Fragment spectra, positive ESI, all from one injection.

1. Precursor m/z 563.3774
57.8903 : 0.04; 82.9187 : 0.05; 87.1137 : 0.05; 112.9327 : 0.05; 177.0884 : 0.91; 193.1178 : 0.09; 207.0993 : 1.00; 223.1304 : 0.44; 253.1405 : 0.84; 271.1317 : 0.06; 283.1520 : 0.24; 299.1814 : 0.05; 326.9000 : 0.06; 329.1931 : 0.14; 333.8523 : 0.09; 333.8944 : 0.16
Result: Candidate ion formulas, none certain: C27H56NaO10+ 0.26. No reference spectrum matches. Retention 354 s.

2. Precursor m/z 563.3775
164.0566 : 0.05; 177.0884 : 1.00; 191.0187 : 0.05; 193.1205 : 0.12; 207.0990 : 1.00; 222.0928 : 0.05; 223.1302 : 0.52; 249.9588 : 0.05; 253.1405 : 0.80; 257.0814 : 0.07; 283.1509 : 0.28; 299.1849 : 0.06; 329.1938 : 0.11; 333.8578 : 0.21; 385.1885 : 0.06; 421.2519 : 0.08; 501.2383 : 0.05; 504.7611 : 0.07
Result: Candidate ion formulas, none certain: C27H56NaO10+ 0.26. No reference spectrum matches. Retention 356 s.

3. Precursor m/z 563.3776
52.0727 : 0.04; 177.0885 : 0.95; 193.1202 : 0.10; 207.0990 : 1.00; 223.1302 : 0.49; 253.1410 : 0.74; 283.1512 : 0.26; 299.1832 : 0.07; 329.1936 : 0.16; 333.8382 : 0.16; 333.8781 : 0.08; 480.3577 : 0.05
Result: Candidate ion formulas, none certain: C27H56NaO10+ 0.45. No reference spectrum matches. Retention 356 s.

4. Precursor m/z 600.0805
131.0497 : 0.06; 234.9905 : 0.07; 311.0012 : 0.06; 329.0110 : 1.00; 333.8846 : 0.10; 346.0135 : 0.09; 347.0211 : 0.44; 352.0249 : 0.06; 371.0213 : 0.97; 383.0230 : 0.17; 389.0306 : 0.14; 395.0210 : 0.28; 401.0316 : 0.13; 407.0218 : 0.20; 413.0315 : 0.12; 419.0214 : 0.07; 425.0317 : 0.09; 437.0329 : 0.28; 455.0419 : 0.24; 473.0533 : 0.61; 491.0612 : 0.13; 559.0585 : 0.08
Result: Candidate ion formulas, none certain: C27H22NO13S+ 0.12. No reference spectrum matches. Retention 359 s.

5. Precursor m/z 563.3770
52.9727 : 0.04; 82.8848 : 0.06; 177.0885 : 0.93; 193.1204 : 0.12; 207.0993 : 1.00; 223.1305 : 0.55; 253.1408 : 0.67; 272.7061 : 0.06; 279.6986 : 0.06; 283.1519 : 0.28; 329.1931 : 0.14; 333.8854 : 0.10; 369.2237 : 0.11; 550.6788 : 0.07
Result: Candidate ion formulas, none certain: C27H56NaO10+ 0.61. Top candidate: [M+Na]+ of C27H56O10. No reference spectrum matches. Retention 359 s.

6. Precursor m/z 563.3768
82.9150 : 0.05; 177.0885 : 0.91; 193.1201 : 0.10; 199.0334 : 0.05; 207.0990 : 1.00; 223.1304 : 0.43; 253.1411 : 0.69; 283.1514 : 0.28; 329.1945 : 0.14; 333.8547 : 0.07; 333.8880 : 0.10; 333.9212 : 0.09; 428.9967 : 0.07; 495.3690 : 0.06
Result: Candidate ion formulas, none certain: C27H56NaO10+ 0.64. Top candidate: [M+Na]+ of C27H56O10. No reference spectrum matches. Retention 360 s.

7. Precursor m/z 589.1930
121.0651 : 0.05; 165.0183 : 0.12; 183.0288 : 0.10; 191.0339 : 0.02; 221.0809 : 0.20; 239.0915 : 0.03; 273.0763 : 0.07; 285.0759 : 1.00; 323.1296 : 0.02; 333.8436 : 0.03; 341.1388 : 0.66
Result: Tentatively CC(C)=CCc1c(OC2OC(COC(=O)CC(=O)O)C(O)C(O)C2O)cc(O)c2c1OC(c1ccc(O)cc1)CC2=O or a related isomer (C29H32O13, [M+H]+). Retention 362 s.
Annotated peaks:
121.0651 C8H9O+
165.0183 C8H5O4+
183.0288 C8H7O5+
221.0809 C12H13O4+
273.0763 C15H13O5+
285.0759 C16H13O5+
341.1388 C20H21O5+
Ranked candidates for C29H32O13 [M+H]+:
CC(C)=CCc1c(OC2OC(COC(=O)CC(=O)O)C(O)C(O)C2O)cc(O)c2c1OC(c1ccc(O)cc1)CC2=O, p=0.17
something else, p=0.83

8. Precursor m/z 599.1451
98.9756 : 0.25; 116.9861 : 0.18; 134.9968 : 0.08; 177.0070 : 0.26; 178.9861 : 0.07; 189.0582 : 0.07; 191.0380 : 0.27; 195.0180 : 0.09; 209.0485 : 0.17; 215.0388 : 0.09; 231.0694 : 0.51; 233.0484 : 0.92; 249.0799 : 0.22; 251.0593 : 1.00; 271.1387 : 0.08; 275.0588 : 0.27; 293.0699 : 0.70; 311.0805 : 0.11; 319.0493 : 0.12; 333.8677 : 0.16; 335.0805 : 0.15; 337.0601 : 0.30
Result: Candidate ion formulas, none certain: C26H33O12P2+ 0.11. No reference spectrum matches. Retention 363 s.

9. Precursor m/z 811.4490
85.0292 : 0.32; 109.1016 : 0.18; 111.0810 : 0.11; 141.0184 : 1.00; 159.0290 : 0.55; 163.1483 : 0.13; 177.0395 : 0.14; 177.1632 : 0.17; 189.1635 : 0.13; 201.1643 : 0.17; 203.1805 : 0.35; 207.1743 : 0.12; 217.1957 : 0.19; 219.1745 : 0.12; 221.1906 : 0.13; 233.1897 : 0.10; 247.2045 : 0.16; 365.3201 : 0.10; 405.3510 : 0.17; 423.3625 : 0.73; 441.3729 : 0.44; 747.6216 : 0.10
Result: Likely CC1(C)CC(O)C2(C)CCC3(C)C(=CCC4C5(C)CCC(OC6OC(C(=O)O)C(O)C(O)C6OC6OC(C(=O)O)C(O)C(O)C6O)C(C)(CO)C5CCC43C)C2C1 or a close isomer (C42H66O15, [M+H]+). Retention 397 s.
Annotated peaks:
85.0292 C4H5O2+
109.1016 C8H13+
111.0810 C7H11O+
141.0184 C6H5O4+
159.0290 C6H7O5+
163.1483 C12H19+
177.0395 C6H9O6+
177.1632 C13H21+
189.1635 C14H21+
201.1643 C15H21+
203.1805 C15H23+
207.1743 C14H23O+
217.1957 C16H25+
219.1745 C15H23O+
221.1906 C15H25O+
233.1897 C16H25O+
365.3201 C27H41+
405.3510 C30H45+
423.3625 C30H47O+
441.3729 C30H49O2+

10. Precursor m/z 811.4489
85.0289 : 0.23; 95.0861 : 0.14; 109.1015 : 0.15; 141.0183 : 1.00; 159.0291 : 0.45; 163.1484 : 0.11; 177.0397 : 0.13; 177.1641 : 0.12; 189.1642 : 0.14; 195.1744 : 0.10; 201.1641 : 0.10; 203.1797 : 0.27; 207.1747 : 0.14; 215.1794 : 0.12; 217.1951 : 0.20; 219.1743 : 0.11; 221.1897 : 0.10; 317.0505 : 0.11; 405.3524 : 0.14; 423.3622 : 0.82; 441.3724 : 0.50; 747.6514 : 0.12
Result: Likely CC1(C)CC(O)C2(C)CCC3(C)C(=CCC4C5(C)CCC(OC6OC(C(=O)O)C(O)C(O)C6OC6OC(C(=O)O)C(O)C(O)C6O)C(C)(CO)C5CCC43C)C2C1 or a close isomer (C42H66O15, [M+H]+). Retention 398 s.
Annotated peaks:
85.0289 C4H5O2+
95.0861 C7H11+
109.1015 C8H13+
141.0183 C6H5O4+
159.0291 C6H7O5+
163.1484 C12H19+
177.0397 C6H9O6+
177.1641 C13H21+
189.1642 C14H21+
195.1744 C13H23O+
201.1641 C15H21+
203.1797 C15H23+
207.1747 C14H23O+
215.1794 C16H23+
217.1951 C16H25+
219.1743 C15H23O+
221.1897 C15H25O+
317.0505 C12H13O10+
405.3524 C30H45+
423.3622 C30H47O+
441.3724 C30H49O2+

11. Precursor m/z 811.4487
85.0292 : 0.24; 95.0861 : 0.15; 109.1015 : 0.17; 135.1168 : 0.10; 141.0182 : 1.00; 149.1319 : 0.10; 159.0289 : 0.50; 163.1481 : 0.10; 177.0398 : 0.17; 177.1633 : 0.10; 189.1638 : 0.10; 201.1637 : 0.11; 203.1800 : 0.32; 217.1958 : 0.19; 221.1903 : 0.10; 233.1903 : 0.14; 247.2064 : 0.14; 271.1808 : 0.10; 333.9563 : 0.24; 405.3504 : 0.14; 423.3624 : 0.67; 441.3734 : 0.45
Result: Likely CC1(C)CC(O)C2(C)CCC3(C)C(=CCC4C5(C)CCC(OC6OC(C(=O)O)C(O)C(O)C6OC6OC(C(=O)O)C(O)C(O)C6O)C(C)(CO)C5CCC43C)C2C1 or a close isomer (C42H66O15, [M+H]+). Retention 399 s.
Annotated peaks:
85.0292 C4H5O2+
95.0861 C7H11+
109.1015 C8H13+
135.1168 C10H15+
141.0182 C6H5O4+
149.1319 C11H17+
159.0289 C6H7O5+
163.1481 C12H19+
177.0398 C6H9O6+
177.1633 C13H21+
189.1638 C14H21+
201.1637 C15H21+
203.1800 C15H23+
217.1958 C16H25+
221.1903 C15H25O+
233.1903 C16H25O+
247.2064 C17H27O+
405.3504 C30H45+
423.3624 C30H47O+
441.3734 C30H49O2+

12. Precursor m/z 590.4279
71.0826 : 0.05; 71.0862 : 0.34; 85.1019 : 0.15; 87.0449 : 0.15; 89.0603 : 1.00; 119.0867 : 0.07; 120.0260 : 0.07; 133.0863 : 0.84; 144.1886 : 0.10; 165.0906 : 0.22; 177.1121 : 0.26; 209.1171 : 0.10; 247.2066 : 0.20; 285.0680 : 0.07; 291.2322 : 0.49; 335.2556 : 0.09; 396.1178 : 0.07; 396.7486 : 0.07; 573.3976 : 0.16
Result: Tentatively CCCCCCCCCc1ccc(OCCOCCOCCOCCOCCOCCOCCOCCO)cc1 or a related isomer (C31H56O9, [M+NH4]+). Retention 405 s.
Annotated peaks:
71.0862 C5H11+
85.1019 C6H13+
87.0449 C4H7O2+
165.0906 C10H13O2+
209.1171 C12H17O3+
247.2066 C17H27O+
291.2322 C19H31O2+
573.3976 C31H57O9+ (NH3 lost)
Ranked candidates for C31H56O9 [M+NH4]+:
CCCCCCCCCc1ccc(OCCOCCOCCOCCOCCOCCOCCOCCO)cc1, p=0.30
CCCCCCC(C)(C)c1ccc(OCCOCCOCCOCCOCCOCCOCCOCCO)cc1, p=0.20
something else, p=0.50

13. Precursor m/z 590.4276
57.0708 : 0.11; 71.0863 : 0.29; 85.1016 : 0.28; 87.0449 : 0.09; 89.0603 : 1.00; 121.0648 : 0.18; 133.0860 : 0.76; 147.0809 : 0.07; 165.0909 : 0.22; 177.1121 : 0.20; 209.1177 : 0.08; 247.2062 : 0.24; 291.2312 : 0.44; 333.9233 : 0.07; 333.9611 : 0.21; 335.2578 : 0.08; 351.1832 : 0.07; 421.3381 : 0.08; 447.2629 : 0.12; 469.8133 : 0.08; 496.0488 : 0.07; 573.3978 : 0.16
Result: Tentatively CCCCCCCCCc1ccc(OCCOCCOCCOCCOCCOCCOCCOCCO)cc1 or a related isomer (C31H56O9, [M+NH4]+). Retention 407 s.
Annotated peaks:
57.0708 C4H9+
71.0863 C5H11+
85.1016 C6H13+
87.0449 C4H7O2+
121.0648 C8H9O+
147.0809 C10H11O+
165.0909 C10H13O2+
209.1177 C12H17O3+
247.2062 C17H27O+
291.2312 C19H31O2+
573.3978 C31H57O9+ (NH3 lost)
Ranked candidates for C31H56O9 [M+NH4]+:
CCCCCCCCCc1ccc(OCCOCCOCCOCCOCCOCCOCCOCCO)cc1, p=0.42
CCCCCCC(C)(C)c1ccc(OCCOCCOCCOCCOCCOCCOCCOCCO)cc1, p=0.07
CCC(C)CCC(CC)c1ccc(OCCOCCOCCOCCOCCOCCOCCOCCO)cc1, p=0.03
something else, p=0.48

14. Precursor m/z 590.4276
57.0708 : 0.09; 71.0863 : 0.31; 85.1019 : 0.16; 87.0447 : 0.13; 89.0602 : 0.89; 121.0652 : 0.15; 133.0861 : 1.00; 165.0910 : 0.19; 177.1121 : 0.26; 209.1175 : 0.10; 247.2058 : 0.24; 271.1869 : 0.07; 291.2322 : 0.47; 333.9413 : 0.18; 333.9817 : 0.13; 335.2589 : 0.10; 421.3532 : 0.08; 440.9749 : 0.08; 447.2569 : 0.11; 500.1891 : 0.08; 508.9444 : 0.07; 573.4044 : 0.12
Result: Tentatively CCCCCCCCCc1ccc(OCCOCCOCCOCCOCCOCCOCCOCCO)cc1 or a related isomer (C31H56O9, [M+NH4]+). Retention 408 s.
Annotated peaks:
57.0708 C4H9+
71.0863 C5H11+
85.1019 C6H13+
87.0447 C4H7O2+
121.0652 C8H9O+
165.0910 C10H13O2+
209.1175 C12H17O3+
247.2058 C17H27O+
291.2322 C19H31O2+
421.3532 C23H49O6+ (C8H11NO3 lost)
Ranked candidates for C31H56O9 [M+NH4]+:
CCCCCCCCCc1ccc(OCCOCCOCCOCCOCCOCCOCCOCCO)cc1, p=0.42
CCCCCCC(C)(C)c1ccc(OCCOCCOCCOCCOCCOCCOCCOCCO)cc1, p=0.07
CCC(C)CCC(CC)c1ccc(OCCOCCOCCOCCOCCOCCOCCOCCO)cc1, p=0.03
something else, p=0.48

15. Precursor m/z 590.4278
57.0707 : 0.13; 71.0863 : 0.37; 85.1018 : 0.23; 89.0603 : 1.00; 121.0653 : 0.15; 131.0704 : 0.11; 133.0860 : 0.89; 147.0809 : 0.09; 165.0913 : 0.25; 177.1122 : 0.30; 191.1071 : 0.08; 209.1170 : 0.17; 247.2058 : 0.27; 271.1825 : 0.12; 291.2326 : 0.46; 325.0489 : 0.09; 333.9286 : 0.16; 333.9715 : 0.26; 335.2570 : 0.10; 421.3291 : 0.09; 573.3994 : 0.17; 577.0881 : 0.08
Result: Tentatively CCCCCCCCCc1ccc(OCCOCCOCCOCCOCCOCCOCCOCCO)cc1 or a related isomer (C31H56O9, [M+NH4]+). Class: Phenol ethers. Retention 408 s.
Annotated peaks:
57.0707 C4H9+
71.0863 C5H11+
85.1018 C6H13+
121.0653 C8H9O+
131.0704 C6H11O3+
147.0809 C10H11O+
165.0913 C10H13O2+
191.1071 C12H15O2+
209.1170 C12H17O3+
247.2058 C17H27O+
291.2326 C19H31O2+
573.3994 C31H57O9+ (NH3 lost)
Ranked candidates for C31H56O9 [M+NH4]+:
CCCCCCCCCc1ccc(OCCOCCOCCOCCOCCOCCOCCOCCO)cc1, p=0.30
CCCCCCC(C)(C)c1ccc(OCCOCCOCCOCCOCCOCCOCCOCCO)cc1, p=0.20
something else, p=0.50

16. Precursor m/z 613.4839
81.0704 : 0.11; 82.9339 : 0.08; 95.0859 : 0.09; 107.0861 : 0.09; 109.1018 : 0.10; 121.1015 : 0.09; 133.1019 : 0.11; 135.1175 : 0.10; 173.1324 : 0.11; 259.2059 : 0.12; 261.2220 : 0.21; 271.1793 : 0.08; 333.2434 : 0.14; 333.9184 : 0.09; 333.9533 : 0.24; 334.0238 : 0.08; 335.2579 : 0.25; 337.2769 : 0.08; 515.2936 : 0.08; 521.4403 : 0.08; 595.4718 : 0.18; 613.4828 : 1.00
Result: C39H65O5+; most likely C39H64O5 as [M+H]+. No structure assigned. Retention 410 s.
Annotated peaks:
81.0704 C6H9+
95.0859 C7H11+
107.0861 C8H11+
109.1018 C8H13+
121.1015 C9H13+
133.1019 C10H13+
135.1175 C10H15+
173.1324 C13H17+
259.2059 C18H27O+
261.2220 C18H29O+
333.2434 C21H33O3+
335.2579 C21H35O3+
595.4718 C39H63O4+ (H2O lost)
613.4828 C39H65O5+ (precursor)

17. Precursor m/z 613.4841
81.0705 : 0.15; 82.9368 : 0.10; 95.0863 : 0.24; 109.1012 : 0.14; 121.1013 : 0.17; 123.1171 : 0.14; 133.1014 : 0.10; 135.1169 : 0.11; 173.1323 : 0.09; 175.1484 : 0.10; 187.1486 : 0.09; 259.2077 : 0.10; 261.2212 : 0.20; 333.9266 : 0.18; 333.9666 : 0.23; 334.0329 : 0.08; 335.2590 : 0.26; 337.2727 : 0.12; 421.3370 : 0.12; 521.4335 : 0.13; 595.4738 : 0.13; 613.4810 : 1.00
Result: Tentative composition C39H65O5+. Retention 411 s.
Annotated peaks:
81.0705 C6H9+
95.0863 C7H11+
109.1012 C8H13+
121.1013 C9H13+
123.1171 C9H15+
133.1014 C10H13+
135.1169 C10H15+
173.1323 C13H17+
175.1484 C13H19+
187.1486 C14H19+
261.2212 C18H29O+
335.2590 C21H35O3+
337.2727 C21H37O3+
521.4335 C36H57O2+ (C3H8O3 lost)
595.4738 C39H63O4+ (H2O lost)
613.4810 C39H65O5+ (precursor)

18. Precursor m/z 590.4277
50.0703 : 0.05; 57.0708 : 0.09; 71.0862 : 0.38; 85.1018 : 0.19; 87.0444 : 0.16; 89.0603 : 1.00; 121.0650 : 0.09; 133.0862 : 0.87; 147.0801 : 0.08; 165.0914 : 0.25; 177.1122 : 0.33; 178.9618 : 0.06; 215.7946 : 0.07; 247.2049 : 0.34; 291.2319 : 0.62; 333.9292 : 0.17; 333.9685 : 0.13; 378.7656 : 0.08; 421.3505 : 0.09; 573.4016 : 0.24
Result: Tentatively CCCCCCCCCc1ccc(OCCOCCOCCOCCOCCOCCOCCOCCO)cc1 or a related isomer (C31H56O9, [M+NH4]+). Retention 411 s.
Annotated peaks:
57.0708 C4H9+
71.0862 C5H11+
85.1018 C6H13+
87.0444 C4H7O2+
121.0650 C8H9O+
147.0801 C10H11O+
165.0914 C10H13O2+
247.2049 C17H27O+
291.2319 C19H31O2+
573.4016 C31H57O9+ (NH3 lost)
Ranked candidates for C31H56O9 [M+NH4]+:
CCCCCCCCCc1ccc(OCCOCCOCCOCCOCCOCCOCCOCCO)cc1, p=0.42
CCCCCCC(C)(C)c1ccc(OCCOCCOCCOCCOCCOCCOCCOCCO)cc1, p=0.07
CCC(C)CCC(CC)c1ccc(OCCOCCOCCOCCOCCOCCOCCOCCO)cc1, p=0.03
something else, p=0.48

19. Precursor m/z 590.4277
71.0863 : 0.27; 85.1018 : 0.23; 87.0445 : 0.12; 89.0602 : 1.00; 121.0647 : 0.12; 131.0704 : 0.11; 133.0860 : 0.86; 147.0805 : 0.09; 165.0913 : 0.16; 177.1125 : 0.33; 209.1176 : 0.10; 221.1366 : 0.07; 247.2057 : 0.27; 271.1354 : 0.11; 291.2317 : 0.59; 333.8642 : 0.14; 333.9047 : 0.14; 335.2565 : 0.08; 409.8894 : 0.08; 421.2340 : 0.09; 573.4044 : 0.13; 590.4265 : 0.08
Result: Tentatively CCCCCCCCCc1ccc(OCCOCCOCCOCCOCCOCCOCCOCCO)cc1 or a related isomer (C31H56O9, [M+NH4]+). Retention 412 s.
Annotated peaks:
71.0863 C5H11+
85.1018 C6H13+
87.0445 C4H7O2+
121.0647 C8H9O+
131.0704 C6H11O3+
147.0805 C10H11O+
165.0913 C10H13O2+
209.1176 C12H17O3+
247.2057 C17H27O+
291.2317 C19H31O2+
590.4265 C31H60NO9+ (precursor)
Ranked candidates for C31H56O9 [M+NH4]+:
CCCCCCCCCc1ccc(OCCOCCOCCOCCOCCOCCOCCOCCO)cc1, p=0.30
CCCCCCC(C)(C)c1ccc(OCCOCCOCCOCCOCCOCCOCCOCCO)cc1, p=0.20
something else, p=0.50

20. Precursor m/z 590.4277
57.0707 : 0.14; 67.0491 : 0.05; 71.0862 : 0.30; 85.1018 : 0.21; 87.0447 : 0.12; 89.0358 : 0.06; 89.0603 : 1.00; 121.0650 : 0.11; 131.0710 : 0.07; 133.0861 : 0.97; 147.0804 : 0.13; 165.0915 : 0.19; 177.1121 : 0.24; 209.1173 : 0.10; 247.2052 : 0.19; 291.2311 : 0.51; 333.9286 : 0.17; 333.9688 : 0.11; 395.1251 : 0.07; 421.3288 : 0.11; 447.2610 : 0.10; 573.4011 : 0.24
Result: Tentatively CCCCCCCCCc1ccc(OCCOCCOCCOCCOCCOCCOCCOCCO)cc1 or a related isomer (C31H56O9, [M+NH4]+). Retention 412 s.
Annotated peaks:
57.0707 C4H9+
71.0862 C5H11+
85.1018 C6H13+
87.0447 C4H7O2+
121.0650 C8H9O+
131.0710 C6H11O3+
147.0804 C10H11O+
165.0915 C10H13O2+
209.1173 C12H17O3+
247.2052 C17H27O+
291.2311 C19H31O2+
447.2610 C22H39O9+ (C9H21N lost)
573.4011 C31H57O9+ (NH3 lost)
Ranked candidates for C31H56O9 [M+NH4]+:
CCCCCCCCCc1ccc(OCCOCCOCCOCCOCCOCCOCCOCCO)cc1, p=0.42
CCCCCCC(C)(C)c1ccc(OCCOCCOCCOCCOCCOCCOCCOCCO)cc1, p=0.07
CCC(C)CCC(CC)c1ccc(OCCOCCOCCOCCOCCOCCOCCOCCO)cc1, p=0.03
something else, p=0.48

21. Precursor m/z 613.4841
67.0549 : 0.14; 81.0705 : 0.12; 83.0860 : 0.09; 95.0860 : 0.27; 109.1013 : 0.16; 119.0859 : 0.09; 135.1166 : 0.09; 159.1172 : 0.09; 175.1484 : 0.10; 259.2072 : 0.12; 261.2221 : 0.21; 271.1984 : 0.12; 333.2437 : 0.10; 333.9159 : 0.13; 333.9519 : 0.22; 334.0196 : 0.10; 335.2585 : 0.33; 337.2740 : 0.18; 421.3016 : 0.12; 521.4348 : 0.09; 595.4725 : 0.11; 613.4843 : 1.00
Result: C39H65O5+; most likely C39H64O5 as [M+H]+. No structure assigned. Retention 413 s.
Annotated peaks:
67.0549 C5H7+
81.0705 C6H9+
83.0860 C6H11+
95.0860 C7H11+
109.1013 C8H13+
119.0859 C9H11+
135.1166 C10H15+
159.1172 C12H15+
175.1484 C13H19+
259.2072 C18H27O+
261.2221 C18H29O+
333.2437 C21H33O3+
335.2585 C21H35O3+
337.2740 C21H37O3+
521.4348 C36H57O2+ (C3H8O3 lost)
595.4725 C39H63O4+ (H2O lost)
613.4843 C39H65O5+ (precursor)

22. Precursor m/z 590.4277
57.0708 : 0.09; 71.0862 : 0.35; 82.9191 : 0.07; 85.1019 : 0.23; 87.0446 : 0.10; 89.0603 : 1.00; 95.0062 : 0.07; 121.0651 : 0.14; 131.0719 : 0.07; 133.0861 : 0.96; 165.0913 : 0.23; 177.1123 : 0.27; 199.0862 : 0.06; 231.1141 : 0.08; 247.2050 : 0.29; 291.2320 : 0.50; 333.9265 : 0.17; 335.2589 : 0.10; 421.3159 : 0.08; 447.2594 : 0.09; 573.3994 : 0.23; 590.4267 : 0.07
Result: Tentatively CCCCCCCCCc1ccc(OCCOCCOCCOCCOCCOCCOCCOCCO)cc1 or a related isomer (C31H56O9, [M+NH4]+). Retention 413 s.
Annotated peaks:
57.0708 C4H9+
71.0862 C5H11+
85.1019 C6H13+
87.0446 C4H7O2+
121.0651 C8H9O+
165.0913 C10H13O2+
247.2050 C17H27O+
291.2320 C19H31O2+
421.3159 C22H45O7+ (C9H15NO2 lost)
447.2594 C22H39O9+ (C9H21N lost)
573.3994 C31H57O9+ (NH3 lost)
590.4267 C31H60NO9+ (precursor)
Ranked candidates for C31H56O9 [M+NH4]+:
CCCCCCCCCc1ccc(OCCOCCOCCOCCOCCOCCOCCOCCO)cc1, p=0.42
CCCCCCC(C)(C)c1ccc(OCCOCCOCCOCCOCCOCCOCCOCCO)cc1, p=0.07
CCC(C)CCC(CC)c1ccc(OCCOCCOCCOCCOCCOCCOCCOCCO)cc1, p=0.03
something else, p=0.48

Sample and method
Source: Glycyrrhiza glabra
Acquired on: Orbitrap Fusion
Setting: botanical garden, adult live plants
Material: leaf
Dataset: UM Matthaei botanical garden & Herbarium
